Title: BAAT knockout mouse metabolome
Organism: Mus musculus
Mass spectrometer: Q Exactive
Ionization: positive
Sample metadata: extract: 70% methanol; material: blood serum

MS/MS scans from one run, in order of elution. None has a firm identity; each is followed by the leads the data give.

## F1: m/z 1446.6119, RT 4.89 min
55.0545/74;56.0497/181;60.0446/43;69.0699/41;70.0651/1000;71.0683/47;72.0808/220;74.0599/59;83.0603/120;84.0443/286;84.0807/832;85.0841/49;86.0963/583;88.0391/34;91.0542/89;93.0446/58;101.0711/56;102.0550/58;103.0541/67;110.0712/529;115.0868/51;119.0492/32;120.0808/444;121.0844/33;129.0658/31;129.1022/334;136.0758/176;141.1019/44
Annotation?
Fragments with one fitting formula: 136.0758 C8H10NO+, 129.1022 C6H13N2O+, 120.0808 C8H10N+, 115.0868 C5H11N2O+, 110.0712 C5H8N3+, 103.0541 C8H7+, 102.0550 C4H8NO2+, 101.0711 C4H9N2O+, 93.0446 C5H5N2+, 91.0542 C7H7+, 86.0963 C5H12N+, 84.0807 C5H10N+, 84.0443 C4H6NO+, 83.0603 C4H7N2+, 74.0599 C3H8NO+, 72.0808 C4H10N+, 70.0651 C4H8N+, 56.0497 C3H6N+, 55.0545 C4H7+. Possible markers: 136.0758 (tyrosine immonium), 120.0808 (phenylalanine immonium), 110.0712 (histidine immonium). No confident formula. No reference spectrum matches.

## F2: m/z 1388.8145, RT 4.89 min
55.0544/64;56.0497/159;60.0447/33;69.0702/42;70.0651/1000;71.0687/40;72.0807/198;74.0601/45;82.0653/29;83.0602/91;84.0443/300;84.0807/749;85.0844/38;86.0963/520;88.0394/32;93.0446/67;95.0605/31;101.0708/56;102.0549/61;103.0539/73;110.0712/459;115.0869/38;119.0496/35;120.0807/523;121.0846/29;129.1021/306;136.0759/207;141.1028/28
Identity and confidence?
Fragments with one fitting formula: 136.0759 C8H10NO+, 129.1021 C6H13N2O+, 120.0807 C8H10N+, 110.0712 C5H8N3+, 103.0539 C8H7+, 102.0549 C4H8NO2+, 101.0708 C4H9N2O+, 93.0446 C5H5N2+, 86.0963 C5H12N+, 84.0807 C5H10N+, 84.0443 C4H6NO+, 83.0602 C4H7N2+, 72.0807 C4H10N+, 70.0651 C4H8N+, 56.0497 C3H6N+, 55.0544 C4H7+. Possible markers: 136.0759 (tyrosine immonium), 120.0807 (phenylalanine immonium), 110.0712 (histidine immonium). No confident formula. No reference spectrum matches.

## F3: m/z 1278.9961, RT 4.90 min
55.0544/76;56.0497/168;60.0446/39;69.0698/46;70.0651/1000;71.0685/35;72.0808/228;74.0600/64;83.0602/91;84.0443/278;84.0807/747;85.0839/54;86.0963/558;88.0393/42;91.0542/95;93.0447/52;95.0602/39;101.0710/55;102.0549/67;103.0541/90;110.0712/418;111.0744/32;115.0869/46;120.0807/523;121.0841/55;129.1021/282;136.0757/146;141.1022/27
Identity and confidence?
Fragments with one fitting formula: 136.0757 C8H10NO+, 129.1021 C6H13N2O+, 120.0807 C8H10N+, 110.0712 C5H8N3+, 103.0541 C8H7+, 102.0549 C4H8NO2+, 101.0710 C4H9N2O+, 93.0447 C5H5N2+, 91.0542 C7H7+, 86.0963 C5H12N+, 84.0807 C5H10N+, 84.0443 C4H6NO+, 83.0602 C4H7N2+, 74.0600 C3H8NO+, 72.0808 C4H10N+, 70.0651 C4H8N+, 56.0497 C3H6N+, 55.0544 C4H7+. Possible markers: 120.0807 (phenylalanine immonium), 110.0712 (histidine immonium), 86.0963 (leucine or isoleucine immonium). No confident formula. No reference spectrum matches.

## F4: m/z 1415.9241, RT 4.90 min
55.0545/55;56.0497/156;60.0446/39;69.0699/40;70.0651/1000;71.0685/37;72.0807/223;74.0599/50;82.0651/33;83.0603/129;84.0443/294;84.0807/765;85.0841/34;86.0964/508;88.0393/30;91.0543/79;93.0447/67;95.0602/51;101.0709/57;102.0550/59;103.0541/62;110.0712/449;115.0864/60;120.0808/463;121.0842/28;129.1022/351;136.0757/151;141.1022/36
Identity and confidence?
Fragments with one fitting formula: 136.0757 C8H10NO+, 129.1022 C6H13N2O+, 120.0808 C8H10N+, 115.0864 C5H11N2O+, 110.0712 C5H8N3+, 103.0541 C8H7+, 102.0550 C4H8NO2+, 101.0709 C4H9N2O+, 95.0602 C5H7N2+, 93.0447 C5H5N2+, 91.0543 C7H7+, 86.0964 C5H12N+, 84.0807 C5H10N+, 84.0443 C4H6NO+, 83.0603 C4H7N2+, 72.0807 C4H10N+, 70.0651 C4H8N+, 56.0497 C3H6N+, 55.0545 C4H7+. Possible markers: 136.0757 (tyrosine immonium), 120.0808 (phenylalanine immonium), 110.0712 (histidine immonium). No confident formula. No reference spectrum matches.

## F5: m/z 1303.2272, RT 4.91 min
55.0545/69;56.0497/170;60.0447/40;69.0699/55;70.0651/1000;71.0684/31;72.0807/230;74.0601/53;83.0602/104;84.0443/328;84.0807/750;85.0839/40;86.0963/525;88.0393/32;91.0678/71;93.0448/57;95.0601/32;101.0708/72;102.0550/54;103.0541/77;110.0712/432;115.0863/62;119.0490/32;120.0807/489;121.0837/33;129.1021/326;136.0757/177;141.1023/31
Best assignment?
Fragments with one fitting formula: 136.0757 C8H10NO+, 129.1021 C6H13N2O+, 120.0807 C8H10N+, 115.0863 C5H11N2O+, 110.0712 C5H8N3+, 103.0541 C8H7+, 102.0550 C4H8NO2+, 101.0708 C4H9N2O+, 93.0448 C5H5N2+, 86.0963 C5H12N+, 84.0807 C5H10N+, 84.0443 C4H6NO+, 83.0602 C4H7N2+, 74.0601 C3H8NO+, 72.0807 C4H10N+, 70.0651 C4H8N+, 69.0699 C5H9+, 56.0497 C3H6N+, 55.0545 C4H7+. Possible markers: 136.0757 (tyrosine immonium), 120.0807 (phenylalanine immonium), 110.0712 (histidine immonium). No confident formula. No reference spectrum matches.

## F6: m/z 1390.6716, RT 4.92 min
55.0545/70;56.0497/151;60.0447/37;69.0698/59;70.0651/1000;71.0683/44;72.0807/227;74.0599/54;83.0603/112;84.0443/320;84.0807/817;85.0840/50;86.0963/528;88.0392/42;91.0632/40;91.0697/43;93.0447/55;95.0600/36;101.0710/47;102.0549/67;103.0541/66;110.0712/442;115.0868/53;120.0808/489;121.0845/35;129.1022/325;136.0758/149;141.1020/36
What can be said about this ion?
Fragments with one fitting formula: 136.0758 C8H10NO+, 129.1022 C6H13N2O+, 120.0808 C8H10N+, 115.0868 C5H11N2O+, 110.0712 C5H8N3+, 103.0541 C8H7+, 102.0549 C4H8NO2+, 93.0447 C5H5N2+, 86.0963 C5H12N+, 84.0807 C5H10N+, 84.0443 C4H6NO+, 83.0603 C4H7N2+, 74.0599 C3H8NO+, 72.0807 C4H10N+, 70.0651 C4H8N+, 69.0698 C5H9+, 56.0497 C3H6N+, 55.0545 C4H7+. Possible markers: 120.0808 (phenylalanine immonium), 110.0712 (histidine immonium), 86.0963 (leucine or isoleucine immonium). No confident formula. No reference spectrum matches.

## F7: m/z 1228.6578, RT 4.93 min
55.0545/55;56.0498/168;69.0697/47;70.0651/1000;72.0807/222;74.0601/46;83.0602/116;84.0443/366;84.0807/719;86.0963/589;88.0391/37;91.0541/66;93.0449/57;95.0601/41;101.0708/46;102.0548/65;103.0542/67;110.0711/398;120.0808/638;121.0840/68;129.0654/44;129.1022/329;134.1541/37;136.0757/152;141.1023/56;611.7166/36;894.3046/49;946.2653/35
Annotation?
Fragments with one fitting formula: 141.1023 C7H13N2O+, 136.0757 C8H10NO+, 129.1022 C6H13N2O+, 120.0808 C8H10N+, 110.0711 C5H8N3+, 103.0542 C8H7+, 102.0548 C4H8NO2+, 93.0449 C5H5N2+, 91.0541 C7H7+, 86.0963 C5H12N+, 84.0807 C5H10N+, 84.0443 C4H6NO+, 83.0602 C4H7N2+, 72.0807 C4H10N+, 70.0651 C4H8N+, 56.0498 C3H6N+, 55.0545 C4H7+. Possible markers: 136.0757 (tyrosine immonium), 120.0808 (phenylalanine immonium), 110.0711 (histidine immonium). No confident formula. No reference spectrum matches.

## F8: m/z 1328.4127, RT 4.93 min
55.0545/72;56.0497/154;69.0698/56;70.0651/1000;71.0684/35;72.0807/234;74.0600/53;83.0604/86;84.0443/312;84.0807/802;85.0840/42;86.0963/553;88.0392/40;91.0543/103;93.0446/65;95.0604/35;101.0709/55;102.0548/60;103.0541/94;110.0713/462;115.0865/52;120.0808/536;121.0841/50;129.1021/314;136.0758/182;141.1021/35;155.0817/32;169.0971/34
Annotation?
Fragments with one fitting formula: 136.0758 C8H10NO+, 129.1021 C6H13N2O+, 120.0808 C8H10N+, 115.0865 C5H11N2O+, 110.0713 C5H8N3+, 103.0541 C8H7+, 102.0548 C4H8NO2+, 101.0709 C4H9N2O+, 93.0446 C5H5N2+, 91.0543 C7H7+, 86.0963 C5H12N+, 84.0807 C5H10N+, 84.0443 C4H6NO+, 83.0604 C4H7N2+, 74.0600 C3H8NO+, 72.0807 C4H10N+, 70.0651 C4H8N+, 69.0698 C5H9+, 56.0497 C3H6N+, 55.0545 C4H7+. Possible markers: 136.0758 (tyrosine immonium), 120.0808 (phenylalanine immonium), 110.0713 (histidine immonium). No confident formula. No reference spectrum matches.

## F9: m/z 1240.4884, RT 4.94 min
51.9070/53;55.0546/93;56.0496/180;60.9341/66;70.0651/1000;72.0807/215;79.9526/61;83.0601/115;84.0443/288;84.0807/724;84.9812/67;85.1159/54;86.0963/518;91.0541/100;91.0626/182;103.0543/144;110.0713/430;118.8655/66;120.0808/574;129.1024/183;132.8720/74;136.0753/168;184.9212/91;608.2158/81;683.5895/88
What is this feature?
Fragments with one fitting formula: 136.0753 C8H10NO+, 129.1024 C6H13N2O+, 120.0808 C8H10N+, 110.0713 C5H8N3+, 103.0543 C8H7+, 91.0541 C7H7+, 86.0963 C5H12N+, 84.0807 C5H10N+, 84.0443 C4H6NO+, 83.0601 C4H7N2+, 72.0807 C4H10N+, 70.0651 C4H8N+, 56.0496 C3H6N+, 55.0546 C4H7+. Possible markers: 136.0753 (tyrosine immonium), 120.0808 (phenylalanine immonium), 110.0713 (histidine immonium). No confident formula. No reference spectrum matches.

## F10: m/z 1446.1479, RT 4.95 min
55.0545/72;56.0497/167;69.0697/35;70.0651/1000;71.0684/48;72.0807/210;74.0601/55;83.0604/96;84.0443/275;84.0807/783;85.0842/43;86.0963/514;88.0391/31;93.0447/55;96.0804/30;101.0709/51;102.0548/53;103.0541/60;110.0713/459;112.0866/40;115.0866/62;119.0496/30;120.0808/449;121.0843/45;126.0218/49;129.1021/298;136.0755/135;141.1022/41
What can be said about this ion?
Fragments with one fitting formula: 136.0755 C8H10NO+, 129.1021 C6H13N2O+, 120.0808 C8H10N+, 115.0866 C5H11N2O+, 110.0713 C5H8N3+, 103.0541 C8H7+, 102.0548 C4H8NO2+, 101.0709 C4H9N2O+, 93.0447 C5H5N2+, 86.0963 C5H12N+, 84.0807 C5H10N+, 84.0443 C4H6NO+, 83.0604 C4H7N2+, 74.0601 C3H8NO+, 72.0807 C4H10N+, 70.0651 C4H8N+, 56.0497 C3H6N+, 55.0545 C4H7+. Possible markers: 120.0808 (phenylalanine immonium), 110.0713 (histidine immonium), 86.0963 (leucine or isoleucine immonium). No confident formula. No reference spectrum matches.

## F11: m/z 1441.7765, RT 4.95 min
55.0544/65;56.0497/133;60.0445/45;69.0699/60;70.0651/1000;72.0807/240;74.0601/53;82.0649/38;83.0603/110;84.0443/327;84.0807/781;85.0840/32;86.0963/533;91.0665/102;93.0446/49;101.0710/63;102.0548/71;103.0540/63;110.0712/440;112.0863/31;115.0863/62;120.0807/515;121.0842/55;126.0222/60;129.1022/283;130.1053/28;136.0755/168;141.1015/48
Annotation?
Fragments with one fitting formula: 136.0755 C8H10NO+, 129.1022 C6H13N2O+, 120.0807 C8H10N+, 115.0863 C5H11N2O+, 110.0712 C5H8N3+, 103.0540 C8H7+, 102.0548 C4H8NO2+, 101.0710 C4H9N2O+, 86.0963 C5H12N+, 84.0807 C5H10N+, 84.0443 C4H6NO+, 83.0603 C4H7N2+, 74.0601 C3H8NO+, 72.0807 C4H10N+, 70.0651 C4H8N+, 69.0699 C5H9+, 56.0497 C3H6N+, 55.0544 C4H7+. Possible markers: 136.0755 (tyrosine immonium), 120.0807 (phenylalanine immonium), 110.0712 (histidine immonium). No confident formula. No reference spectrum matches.

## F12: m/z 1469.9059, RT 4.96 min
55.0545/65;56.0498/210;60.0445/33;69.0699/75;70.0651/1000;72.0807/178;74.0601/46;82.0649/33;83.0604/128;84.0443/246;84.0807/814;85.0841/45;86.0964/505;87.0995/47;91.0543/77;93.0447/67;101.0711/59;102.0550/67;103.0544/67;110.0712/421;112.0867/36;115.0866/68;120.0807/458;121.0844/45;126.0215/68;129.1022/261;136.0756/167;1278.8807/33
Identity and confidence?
Fragments with one fitting formula: 136.0756 C8H10NO+, 129.1022 C6H13N2O+, 120.0807 C8H10N+, 115.0866 C5H11N2O+, 110.0712 C5H8N3+, 103.0544 C8H7+, 102.0550 C4H8NO2+, 101.0711 C4H9N2O+, 93.0447 C5H5N2+, 91.0543 C7H7+, 86.0964 C5H12N+, 84.0807 C5H10N+, 84.0443 C4H6NO+, 83.0604 C4H7N2+, 72.0807 C4H10N+, 70.0651 C4H8N+, 69.0699 C5H9+, 56.0498 C3H6N+, 55.0545 C4H7+. Possible markers: 136.0756 (tyrosine immonium), 120.0807 (phenylalanine immonium), 110.0712 (histidine immonium). No confident formula. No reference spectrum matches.

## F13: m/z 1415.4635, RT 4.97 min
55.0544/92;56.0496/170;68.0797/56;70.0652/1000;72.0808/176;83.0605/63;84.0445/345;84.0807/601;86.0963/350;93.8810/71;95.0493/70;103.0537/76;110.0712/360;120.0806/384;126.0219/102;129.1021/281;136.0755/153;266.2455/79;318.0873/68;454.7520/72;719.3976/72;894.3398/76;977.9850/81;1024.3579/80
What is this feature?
Fragments with one fitting formula: 136.0755 C8H10NO+, 129.1021 C6H13N2O+, 120.0806 C8H10N+, 110.0712 C5H8N3+, 103.0537 C8H7+, 95.0493 C6H7O+, 86.0963 C5H12N+, 84.0807 C5H10N+, 84.0445 C4H6NO+, 83.0605 C4H7N2+, 72.0808 C4H10N+, 70.0652 C4H8N+, 56.0496 C3H6N+, 55.0544 C4H7+. Possible markers: 136.0755 (tyrosine immonium), 120.0806 (phenylalanine immonium), 110.0712 (histidine immonium). No confident formula. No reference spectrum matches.

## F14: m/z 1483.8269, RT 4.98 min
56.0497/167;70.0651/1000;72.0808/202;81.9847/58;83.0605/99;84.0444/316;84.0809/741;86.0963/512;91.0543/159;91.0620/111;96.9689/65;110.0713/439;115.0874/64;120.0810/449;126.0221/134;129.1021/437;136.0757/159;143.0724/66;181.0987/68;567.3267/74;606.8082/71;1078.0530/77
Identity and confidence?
Fragments with one fitting formula: 136.0757 C8H10NO+, 129.1021 C6H13N2O+, 120.0810 C8H10N+, 110.0713 C5H8N3+, 91.0543 C7H7+, 86.0963 C5H12N+, 84.0809 C5H10N+, 84.0444 C4H6NO+, 83.0605 C4H7N2+, 72.0808 C4H10N+, 70.0651 C4H8N+, 56.0497 C3H6N+. Possible markers: 136.0757 (tyrosine immonium), 120.0810 (phenylalanine immonium), 110.0713 (histidine immonium). No confident formula. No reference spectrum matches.

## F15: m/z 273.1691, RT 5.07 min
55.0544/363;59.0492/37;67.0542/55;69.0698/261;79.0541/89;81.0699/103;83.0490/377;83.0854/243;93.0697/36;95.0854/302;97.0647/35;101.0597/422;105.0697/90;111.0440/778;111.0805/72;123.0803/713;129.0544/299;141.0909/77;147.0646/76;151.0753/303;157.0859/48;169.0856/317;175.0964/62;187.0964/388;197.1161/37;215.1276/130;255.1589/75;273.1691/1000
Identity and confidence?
Composition C14H25O5+; not identified further. This scan alone may not settle the call.
Peak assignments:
- 273.1691 = C14H25O5+ (precursor)
- 255.1589 = C14H23O4+
- 215.1276 = C11H19O4+
- 197.1161 = C11H17O3+
- 187.0964 = C9H15O4+
- 175.0964 = C8H15O4+
- 169.0856 = C9H13O3+
- 157.0859 = C8H13O3+
- 147.0646 = C6H11O4+
- 141.0909 = C8H13O2+
- 129.0544 = C6H9O3+
- 123.0803 = C8H11O+
- 111.0805 = C7H11O+
- 111.0440 = C6H7O2+
- 105.0697 = C8H9+
- 101.0597 = C5H9O2+
- 97.0647 = C6H9O+
- 95.0854 = C7H11+
- 93.0697 = C7H9+
- 83.0854 = C6H11+
- 83.0490 = C5H7O+
- 81.0699 = C6H9+
- 79.0541 = C6H7+
- 69.0698 = C5H9+
- 67.0542 = C5H7+
- 59.0492 = C3H7O+
- 55.0544 = C4H7+

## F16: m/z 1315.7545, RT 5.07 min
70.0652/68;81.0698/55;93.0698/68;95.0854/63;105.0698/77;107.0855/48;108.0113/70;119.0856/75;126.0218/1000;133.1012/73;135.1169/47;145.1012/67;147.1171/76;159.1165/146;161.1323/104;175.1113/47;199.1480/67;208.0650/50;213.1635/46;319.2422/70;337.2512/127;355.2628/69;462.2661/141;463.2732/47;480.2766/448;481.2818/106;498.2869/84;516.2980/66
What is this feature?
Fragments with one fitting formula: 161.1323 C12H17+, 159.1165 C12H15+, 147.1171 C11H15+, 145.1012 C11H13+, 133.1012 C10H13+, 119.0856 C9H11+, 105.0698 C8H9+, 95.0854 C7H11+, 93.0698 C7H9+, 81.0698 C6H9+, 70.0652 C4H8N+. No confident formula. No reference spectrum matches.

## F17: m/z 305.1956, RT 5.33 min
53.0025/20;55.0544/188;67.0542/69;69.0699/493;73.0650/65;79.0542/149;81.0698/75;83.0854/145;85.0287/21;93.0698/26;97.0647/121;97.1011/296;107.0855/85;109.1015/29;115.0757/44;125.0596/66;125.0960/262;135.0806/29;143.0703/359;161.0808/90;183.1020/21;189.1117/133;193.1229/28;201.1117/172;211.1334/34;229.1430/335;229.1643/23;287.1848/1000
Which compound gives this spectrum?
Tentatively bis(3-hydroxypropyl) nonanedioate, O=C(CCCCCCCC(=O)OCCCO)OCCCO (C15H28O6, [M+H]+).
Peak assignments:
- 287.1848 = C15H27O5+
- 229.1430 = C12H21O4+
- 201.1117 = C10H17O4+
- 189.1117 = C9H17O4+
- 161.0808 = C7H13O4+
- 143.0703 = C7H11O3+
- 125.0960 = C8H13O+
- 125.0596 = C7H9O2+
- 115.0757 = C6H11O2+
- 107.0855 = C8H11+
- 97.1011 = C7H13+
- 97.0647 = C6H9O+
- 83.0854 = C6H11+
- 81.0698 = C6H9+
- 79.0542 = C6H7+
- 73.0650 = C4H9O+
- 69.0699 = C5H9+
- 67.0542 = C5H7+
- 55.0544 = C4H7+
Chance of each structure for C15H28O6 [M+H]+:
- bis(3-hydroxypropyl) nonanedioate, O=C(CCCCCCCC(=O)OCCCO)OCCCO: 0.53
- bis(2-hydroxypropyl) nonanedioate, CC(O)COC(=O)CCCCCCCC(=O)OCC(C)O: 0.05
- something else: 0.42

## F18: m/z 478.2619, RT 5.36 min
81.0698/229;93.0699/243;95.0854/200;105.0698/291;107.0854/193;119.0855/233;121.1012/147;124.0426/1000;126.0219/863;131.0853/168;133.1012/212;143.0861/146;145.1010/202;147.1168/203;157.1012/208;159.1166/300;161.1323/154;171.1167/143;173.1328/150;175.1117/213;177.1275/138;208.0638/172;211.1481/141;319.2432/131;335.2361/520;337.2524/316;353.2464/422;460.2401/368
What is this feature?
Tentative formulas, best first: C26H40NO5S+ (score 0.81, explains 94%). Assuming C26H40NO5S+: peaks explained: 353.2464 C24H33O2+, 337.2524 C24H33O+, 335.2361 C24H31O+, 211.1481 C16H19+, 208.0638 C7H14NO4S+, 177.1275 C12H17O+, 175.1117 C12H15O+, 173.1328 C13H17+, 171.1167 C13H15+, 161.1323 C12H17+, 159.1166 C12H15+, 157.1012 C12H13+, 147.1168 C11H15+, 145.1010 C11H13+, 143.0861 C11H11+, 133.1012 C10H13+, 131.0853 C10H11+, 126.0219 C2H8NO3S+, 124.0426 C3H10NO2S+, 121.1012 C9H13+, 119.0855 C9H11+, 107.0854 C8H11+, 105.0698 C8H9+, 95.0854 C7H11+, 93.0699 C7H9+, 81.0698 C6H9+. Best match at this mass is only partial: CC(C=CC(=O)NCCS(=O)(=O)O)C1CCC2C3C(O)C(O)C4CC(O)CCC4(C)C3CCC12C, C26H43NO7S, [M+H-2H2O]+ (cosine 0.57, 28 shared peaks).

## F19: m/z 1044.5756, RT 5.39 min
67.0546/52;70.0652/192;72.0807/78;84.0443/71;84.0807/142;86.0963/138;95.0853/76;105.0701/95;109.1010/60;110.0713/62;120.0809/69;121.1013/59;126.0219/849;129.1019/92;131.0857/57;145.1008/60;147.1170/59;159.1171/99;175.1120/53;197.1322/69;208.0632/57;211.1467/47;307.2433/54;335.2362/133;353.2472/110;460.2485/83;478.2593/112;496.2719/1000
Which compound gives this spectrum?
Fragments with one fitting formula: 159.1171 C12H15+, 147.1170 C11H15+, 145.1008 C11H13+, 131.0857 C10H11+, 129.1019 C6H13N2O+, 121.1013 C9H13+, 120.0809 C8H10N+, 110.0713 C5H8N3+, 109.1010 C8H13+, 105.0701 C8H9+, 95.0853 C7H11+, 86.0963 C5H12N+, 84.0807 C5H10N+, 84.0443 C4H6NO+, 72.0807 C4H10N+, 70.0652 C4H8N+, 67.0546 C5H7+. Possible markers: 70.0652 (proline immonium). No confident formula. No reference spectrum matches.
